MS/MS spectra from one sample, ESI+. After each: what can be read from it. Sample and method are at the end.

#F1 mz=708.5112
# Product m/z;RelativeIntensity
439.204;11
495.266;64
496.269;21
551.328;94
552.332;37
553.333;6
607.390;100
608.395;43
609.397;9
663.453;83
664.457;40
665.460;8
Tentative formulas, best first: C37H76NO7P2+ (53% of fragment height). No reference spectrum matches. It comes off at 709 s.

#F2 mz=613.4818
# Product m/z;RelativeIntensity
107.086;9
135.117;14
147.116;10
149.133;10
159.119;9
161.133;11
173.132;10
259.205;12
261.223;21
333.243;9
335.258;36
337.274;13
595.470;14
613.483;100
The ion is C39H65O5+. It comes off at 610 s.

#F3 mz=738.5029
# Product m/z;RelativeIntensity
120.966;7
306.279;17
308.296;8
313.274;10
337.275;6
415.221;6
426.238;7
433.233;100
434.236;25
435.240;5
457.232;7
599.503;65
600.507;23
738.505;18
Ion formula probably C39H74NNaO8P+. It comes off at 658 s.

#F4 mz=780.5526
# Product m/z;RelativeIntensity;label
146.982;33;C2H5NaO4P+
184.073;100;
185.077;5;
575.503;13;C35H68NaO4+
576.508;6;
597.486;33;
598.487;11;
721.477;31;
722.483;13;
780.550;56;precursor
Ion formula probably C42H80NNaO8P+. Likely class: Glycerophospholipids. Confidence 0.62. It comes off at 788 s.

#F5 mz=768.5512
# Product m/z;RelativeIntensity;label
184.072;14;
313.276;23;C19H37O3+
330.279;10;C20H37NNaO+
337.275;26;C21H37O3+
338.277;10;
341.304;25;
433.233;94;C19H39NaO7P+
439.223;8;C21H37NaO6P+
457.234;50;C21H39NaO7P+
458.234;22;
599.497;33;
627.534;100;C39H72NaO4+
628.532;37;
629.549;12;C39H74NaO4+
Ion formula probably C41H80NNaO8P+. Confidence 0.71. It comes off at 647 s.

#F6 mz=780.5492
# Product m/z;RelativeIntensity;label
86.097;5;C5H12N+
146.982;73;C2H5NaO4P+
184.027;5;
184.074;100;
185.078;9;
465.236;6;
575.503;18;C35H68NaO4+
576.508;11;
597.485;43;
598.488;21;
721.476;54;
722.478;15;
723.489;6;
780.551;80;precursor
Ion formula probably C42H80NNaO8P+. Likely class: Glycerophospholipids. Confidence 0.62. It comes off at 689 s.

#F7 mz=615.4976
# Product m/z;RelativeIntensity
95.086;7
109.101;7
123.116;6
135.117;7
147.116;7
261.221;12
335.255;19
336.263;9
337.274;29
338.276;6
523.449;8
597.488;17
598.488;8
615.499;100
Ion formula probably C39H67O5+. It comes off at 629 s.

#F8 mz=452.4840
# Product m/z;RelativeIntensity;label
83.089;1;
200.202;10;C12H26NO+
201.203;1;
228.232;5;
229.237;1;
242.286;1;
256.263;3;
284.296;3;C18H38NO+
452.484;100;precursor
Tentatively N-hexadecyltetradecanamide, CCCCCCCCCCCCCCCCNC(=O)CCCCCCCCCCCCC or a related isomer (C30H61NO, [M+H]+). Likely class: Fatty Acyls. Confidence 0.52. It comes off at 730 s.
Structure candidates for C30H61NO [M+H]+, most likely first: 0.19 N-hexadecyltetradecanamide, CCCCCCCCCCCCCCCCNC(=O)CCCCCCCCCCCCC | 0.19 N-octadecyldodecanamide, CCCCCCCCCCCCCCCCCCNC(=O)CCCCCCCCCCC | 0.11 N-tetradecylhexadecanamide, CCCCCCCCCCCCCCCC(=O)NCCCCCCCCCCCCCC | 0.51 something else

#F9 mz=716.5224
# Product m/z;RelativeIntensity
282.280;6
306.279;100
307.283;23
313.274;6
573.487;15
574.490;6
The ion is C39H75NO8P+. It comes off at 656 s.

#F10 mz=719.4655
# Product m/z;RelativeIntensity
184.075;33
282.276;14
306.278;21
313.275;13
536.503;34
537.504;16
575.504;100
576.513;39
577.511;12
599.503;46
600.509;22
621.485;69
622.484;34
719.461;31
No formula scored well. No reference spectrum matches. It comes off at 608 s.

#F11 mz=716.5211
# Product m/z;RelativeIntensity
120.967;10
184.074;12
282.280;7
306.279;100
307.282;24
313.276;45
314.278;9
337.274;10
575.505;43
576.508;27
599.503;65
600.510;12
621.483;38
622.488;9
The ion is C39H75NO8P+. It comes off at 613 s.

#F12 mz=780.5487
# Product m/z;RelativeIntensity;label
86.097;6;C5H12N+
146.982;62;C2H5NaO4P+
184.074;100;
575.511;21;
576.514;14;
597.483;55;
598.491;18;
617.515;6;
643.525;25;C41H72O3P+
644.528;12;
721.369;6;
721.470;57;
722.483;26;
780.550;89;precursor
Ion formula probably C42H80NNaO8P+. Likely class: Glycerophospholipids. Confidence 0.62. It comes off at 757 s.

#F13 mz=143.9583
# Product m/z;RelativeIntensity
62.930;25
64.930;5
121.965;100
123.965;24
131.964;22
Likely inorganic or metal-containing ion. Confidence 0.80. It comes off at 780 s.

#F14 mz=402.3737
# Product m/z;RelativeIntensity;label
105.069;4;
132.081;13;C9H10N+
133.081;5;
150.091;100;C9H12NO+
151.095;11;
400.317;6;
402.375;91;precursor
Likely formula C27H47NO ([M+H]+, ion C27H48NO+). This scan alone may not settle the call. Confidence 0.89. It comes off at 632 s.
Structure candidates for C27H47NO [M+H]+, most likely first: 0.19 CCCCCCCCCCCCCCCCCC(=O)N(C)CCc1ccccc1 (in silico) | 0.81 something else

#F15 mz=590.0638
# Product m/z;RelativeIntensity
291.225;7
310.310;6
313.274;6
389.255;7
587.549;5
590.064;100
Likely inorganic or metal-containing ion. This scan alone may not settle the call. Confidence 0.78. It comes off at 643 s.

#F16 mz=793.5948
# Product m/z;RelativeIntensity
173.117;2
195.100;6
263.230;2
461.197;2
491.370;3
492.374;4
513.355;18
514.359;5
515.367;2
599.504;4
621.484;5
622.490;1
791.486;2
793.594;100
Ion formula probably C48H82NaO7+. It comes off at 748 s.

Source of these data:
Source given for the study: food metagenome
Mass spectrometer: maXis
Material: food
Method: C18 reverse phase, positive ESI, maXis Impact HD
Extract: ethanol-water
Title: GFOP - Food - Plate1-26;28
MassIVE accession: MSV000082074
